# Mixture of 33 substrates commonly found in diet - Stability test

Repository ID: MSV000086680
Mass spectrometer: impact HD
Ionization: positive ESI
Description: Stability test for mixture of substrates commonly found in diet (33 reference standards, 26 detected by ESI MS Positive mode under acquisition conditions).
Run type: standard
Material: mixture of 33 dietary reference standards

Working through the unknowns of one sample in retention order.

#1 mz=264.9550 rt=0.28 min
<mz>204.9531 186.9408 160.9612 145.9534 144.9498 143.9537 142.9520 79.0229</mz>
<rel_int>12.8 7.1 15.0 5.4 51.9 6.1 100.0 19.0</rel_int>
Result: Reads as inorganic or metal-containing ion. Estimated probability 0.80.

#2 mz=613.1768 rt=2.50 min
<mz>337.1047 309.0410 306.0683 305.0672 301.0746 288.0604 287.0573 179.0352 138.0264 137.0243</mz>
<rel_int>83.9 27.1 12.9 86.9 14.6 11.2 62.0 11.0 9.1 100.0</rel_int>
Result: Ion C27H33O16+, likely [M+H]+ of C27H32O16; structure open. Estimated probability 0.78.
Assigned peaks: 309.0410 C17H9O6+; 305.0672 C15H13O7+; 301.0746 C16H13O6+; 287.0573 C15H11O6+; 179.0352 C9H7O4+; 137.0243 C7H5O3+

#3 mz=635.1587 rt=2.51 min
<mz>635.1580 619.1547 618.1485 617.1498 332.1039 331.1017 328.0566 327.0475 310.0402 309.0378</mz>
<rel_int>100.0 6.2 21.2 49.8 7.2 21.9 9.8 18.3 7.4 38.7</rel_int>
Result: Ion C27H32NaO16+, likely [M+Na]+ of C27H32O16; structure open. Estimated probability 0.87.
Assigned peaks: 617.1498 C27H30NaO15+ (H2O lost); 331.1017 C12H20NaO9+

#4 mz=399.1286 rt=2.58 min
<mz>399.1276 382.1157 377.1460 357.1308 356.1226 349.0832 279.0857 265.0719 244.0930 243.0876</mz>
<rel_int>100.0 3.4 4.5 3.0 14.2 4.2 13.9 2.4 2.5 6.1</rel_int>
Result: Tentatively Riboflavin, Cc1cc2nc3c(=O)[nH]c(=O)nc-3n(CC(O)C(O)C(O)CO)c2cc1C (C17H20N4O6, [M+Na]+). Estimated probability 0.60.
Structure candidates for C17H20N4O6 [M+Na]+, most likely first: 0.60 Riboflavin, Cc1cc2nc3c(=O)[nH]c(=O)nc-3n(CC(O)C(O)C(O)CO)c2cc1C; 0.13 Cc1cc2nc(-c3nnco3)c(=O)n(CC(O)C(O)C(O)CO)c2cc1C; 0.09 Cc1cc(CC(O)C(O)C(O)CO)c2nc3[nH]c(=O)[nH]c(=O)c3nc2c1C; 0.04 Cc1cc2nc3c(=O)[nH]c(=O)[nH]c3nc2cc1CCC(O)C(O)C(O)CO; 0.14 none of these
Assigned peaks: 399.1276 precursor; 356.1226 C16H19N3NaO5+ (HNCO lost)

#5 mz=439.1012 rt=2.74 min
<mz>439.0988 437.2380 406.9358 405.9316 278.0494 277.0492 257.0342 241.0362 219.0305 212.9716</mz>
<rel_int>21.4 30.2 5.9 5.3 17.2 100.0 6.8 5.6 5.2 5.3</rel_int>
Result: Ion C21H20NaO9+, likely [M+Na]+ of C21H20O9; structure open. Estimated probability 0.86.
Structure candidates for C21H20O9 [M+Na]+, most likely first: 0.10 Daidzin, O=c1c(-c2ccc(O)cc2)coc2cc(OC3OC(CO)C(O)C(O)C3O)ccc12; 0.04 Cc1cc(O)c2c(c1)C(=O)c1cccc(OC3OC(CO)C(O)C(O)C3O)c1C2=O; 0.04 O=c1cc(-c2ccccc2)oc2cc(OC3OC(CO)C(O)C(O)C3O)cc(O)c12; 0.82 none of these
Assigned peaks: 439.0988 precursor; 277.0492 C15H10NaO4+; 241.0362 C10H9O7+; 219.0305 C11H7O5+

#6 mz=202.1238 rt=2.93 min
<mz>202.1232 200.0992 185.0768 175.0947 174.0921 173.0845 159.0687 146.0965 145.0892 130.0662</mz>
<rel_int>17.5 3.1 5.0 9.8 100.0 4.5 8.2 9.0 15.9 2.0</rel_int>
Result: Tentatively 6-ethoxy-2,4-dimethylquinoline, CCOc1ccc2nc(C)cc(C)c2c1 (C13H15NO, [M+H]+). Estimated probability 0.68.
Structure candidates for C13H15NO [M+H]+, most likely first: 0.68 6-ethoxy-2,4-dimethylquinoline, CCOc1ccc2nc(C)cc(C)c2c1; 0.32 none of these
Assigned peaks: 202.1232 precursor; 174.0921 C11H12NO+ (C2H4 lost); 146.0965 C10H12N+ (C3H4O lost)

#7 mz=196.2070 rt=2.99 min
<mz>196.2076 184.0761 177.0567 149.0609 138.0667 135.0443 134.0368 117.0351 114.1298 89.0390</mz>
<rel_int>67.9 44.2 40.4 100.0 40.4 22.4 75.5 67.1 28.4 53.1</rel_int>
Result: Small ions: 114.1298 C7H16N+. Formula: undetermined. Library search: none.

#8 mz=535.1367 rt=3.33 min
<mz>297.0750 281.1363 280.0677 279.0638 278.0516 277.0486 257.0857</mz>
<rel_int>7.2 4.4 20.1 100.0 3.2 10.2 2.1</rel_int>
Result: Tentatively Dihydrodaidzein, O=C1c2ccc(O)cc2OCC1c1ccc(O)cc1 (C15H12O4, [2M+Na]+). This ion alone may not settle the call. Estimated probability 0.52.
Assigned peaks: 297.0750 C15H14NaO5+; 279.0638 C15H12NaO4+; 277.0486 C15H10NaO4+

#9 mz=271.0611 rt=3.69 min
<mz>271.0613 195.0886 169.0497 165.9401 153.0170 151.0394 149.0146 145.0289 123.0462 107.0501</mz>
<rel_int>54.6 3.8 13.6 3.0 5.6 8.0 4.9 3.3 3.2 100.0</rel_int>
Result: Ion formula probably C15H11O5+. Estimated probability 0.74.
Assigned peaks: 271.0613 precursor; 151.0394 C8H7O3+; 107.0501 C7H7O+

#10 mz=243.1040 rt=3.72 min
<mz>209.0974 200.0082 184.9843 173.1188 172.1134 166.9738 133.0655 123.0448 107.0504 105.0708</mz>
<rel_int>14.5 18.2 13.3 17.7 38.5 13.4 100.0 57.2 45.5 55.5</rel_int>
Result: Tentatively Equol, Oc1ccc(C2COc3cc(O)ccc3C2)cc1 (C15H14O3, [M+H]+). Estimated probability 0.58.
Structure candidates for C15H14O3 [M+H]+, most likely first: 0.58 Equol, Oc1ccc(C2COc3cc(O)ccc3C2)cc1; 0.04 3-(3-hydroxyphenyl)-3,4-dihydro-2H-1-benzopyran-7-ol, Oc1cccc(C2COc3cc(O)ccc3C2)c1; 0.38 none of these
Assigned peaks: 133.0655 C9H9O+; 123.0448 C7H7O2+; 107.0504 C7H7O+; 105.0708 C8H9+

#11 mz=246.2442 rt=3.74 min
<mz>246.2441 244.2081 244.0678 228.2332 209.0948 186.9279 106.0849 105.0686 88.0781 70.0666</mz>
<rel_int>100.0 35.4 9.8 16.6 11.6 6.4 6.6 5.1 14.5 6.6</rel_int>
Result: Ion formula probably C14H32NO2+.

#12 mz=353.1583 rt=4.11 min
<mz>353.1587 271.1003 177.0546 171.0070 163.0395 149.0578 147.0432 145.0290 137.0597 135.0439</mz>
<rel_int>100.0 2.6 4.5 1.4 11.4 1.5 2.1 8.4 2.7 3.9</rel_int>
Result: Formula candidates: C16H26NaO7+ (score 0.34, explains 92%). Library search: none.

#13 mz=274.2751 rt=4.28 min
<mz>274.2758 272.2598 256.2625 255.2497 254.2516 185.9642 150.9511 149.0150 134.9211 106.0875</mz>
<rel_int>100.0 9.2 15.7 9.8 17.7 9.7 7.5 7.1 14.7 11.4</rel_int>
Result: Composition C16H36NO2+; not identified further.

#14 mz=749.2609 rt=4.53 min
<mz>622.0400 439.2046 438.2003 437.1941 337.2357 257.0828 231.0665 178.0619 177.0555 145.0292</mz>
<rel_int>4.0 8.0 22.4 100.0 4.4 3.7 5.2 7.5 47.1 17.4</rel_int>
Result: Formula candidates: C41H42NaO12+ (score 0.10, explains 92%). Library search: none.

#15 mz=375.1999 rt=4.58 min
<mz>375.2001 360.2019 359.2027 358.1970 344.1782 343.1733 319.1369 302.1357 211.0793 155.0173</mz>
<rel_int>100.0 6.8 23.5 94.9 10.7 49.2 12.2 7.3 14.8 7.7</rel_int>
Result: Ion formula probably C22H31O3S+. Estimated probability 0.67.
Structure candidates for C22H30O3S [M+H]+, most likely first: 0.24 Cc1cc(S(=O)c2cc(C)c(O)c(C(C)(C)C)c2)cc(C(C)(C)C)c1O; 0.23 Cc1cc(O)c(C(C)(C)C)cc1S(=O)c1cc(C(C)(C)C)c(O)cc1C; 0.04 Cc1cc(O)cc(C(C)(C)C)c1S(=O)c1c(C)cc(O)cc1C(C)(C)C; 0.49 none of these
Assigned peaks: 375.2001 precursor; 343.1733 C21H27O2S+ (CH4O lost); 319.1369 C18H23O3S+ (C4H8 lost); 211.0793 C11H15O2S+; 155.0173 C7H7O2S+
